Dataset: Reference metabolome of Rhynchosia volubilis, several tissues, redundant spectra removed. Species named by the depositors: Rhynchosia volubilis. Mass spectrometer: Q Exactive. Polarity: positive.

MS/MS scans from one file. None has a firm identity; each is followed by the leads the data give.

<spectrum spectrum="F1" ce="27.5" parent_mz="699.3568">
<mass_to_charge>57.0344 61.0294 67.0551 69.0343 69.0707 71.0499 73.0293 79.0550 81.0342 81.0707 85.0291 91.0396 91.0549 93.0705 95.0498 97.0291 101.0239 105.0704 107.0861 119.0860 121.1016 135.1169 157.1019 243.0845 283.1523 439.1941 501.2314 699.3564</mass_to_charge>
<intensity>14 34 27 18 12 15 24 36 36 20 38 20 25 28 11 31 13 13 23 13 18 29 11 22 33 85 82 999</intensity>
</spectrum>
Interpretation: By mass alone: 157.1019 C12H13+, 135.1169 C10H15+, 121.1016 C9H13+, 119.0860 C9H11+, 107.0861 C8H11+, 105.0704 C8H9+, 101.0239 C4H5O3+, 91.0396 C3H7O3+.

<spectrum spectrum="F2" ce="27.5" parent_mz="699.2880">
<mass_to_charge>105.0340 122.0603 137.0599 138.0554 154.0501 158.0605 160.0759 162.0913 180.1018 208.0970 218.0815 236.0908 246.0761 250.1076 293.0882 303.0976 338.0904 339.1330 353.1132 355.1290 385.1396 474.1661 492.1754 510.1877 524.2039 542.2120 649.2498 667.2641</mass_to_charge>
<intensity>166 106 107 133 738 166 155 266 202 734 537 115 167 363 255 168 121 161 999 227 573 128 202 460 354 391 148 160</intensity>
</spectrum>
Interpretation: Ranked ion formulas (unconfirmed): C34H43N4O12+ 0.08. By mass alone: 162.0913 C10H12NO+, 154.0501 C7H8NO3+, 138.0554 C7H8NO2+, 137.0599 C8H9O2+, 122.0603 C7H8NO+.

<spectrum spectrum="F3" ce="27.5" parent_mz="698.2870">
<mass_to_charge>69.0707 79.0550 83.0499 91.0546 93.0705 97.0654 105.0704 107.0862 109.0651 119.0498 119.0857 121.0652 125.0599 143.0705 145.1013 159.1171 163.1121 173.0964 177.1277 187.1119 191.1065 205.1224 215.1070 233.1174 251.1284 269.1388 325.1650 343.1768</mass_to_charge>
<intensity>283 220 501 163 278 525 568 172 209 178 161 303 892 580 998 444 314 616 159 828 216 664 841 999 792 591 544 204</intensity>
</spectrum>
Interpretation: Ranked ion formulas (unconfirmed): C29H48NO18+ 0.85. If right, neutral C29H44O18, [M+NH4]+. Assuming C29H48NO18+: fragments: 325.1650 C17H25O6+, 269.1388 C14H21O5+, 251.1284 C14H19O4+, 233.1174 C14H17O3+, 215.1070 C14H15O2+, 205.1224 C13H17O2+, 191.1065 C12H15O2+, 187.1119 C13H15O+, 177.1277 C12H17O+, 173.0964 C12H13O+, 163.1121 C11H15O+, 159.1171 C12H15+, 145.1013 C11H13+, 143.0705 C7H11O3+, 125.0599 C7H9O2+, 121.0652 C8H9O+, 119.0857 C9H11+, 119.0498 C8H7O+, 109.0651 C7H9O+, 107.0862 C8H11+, 105.0704 C8H9+, 97.0654 C6H9O+, 93.0705 C7H9+, 91.0546 C7H7+, 83.0499 C5H7O+, 79.0550 C6H7+, 69.0707 C5H9+.
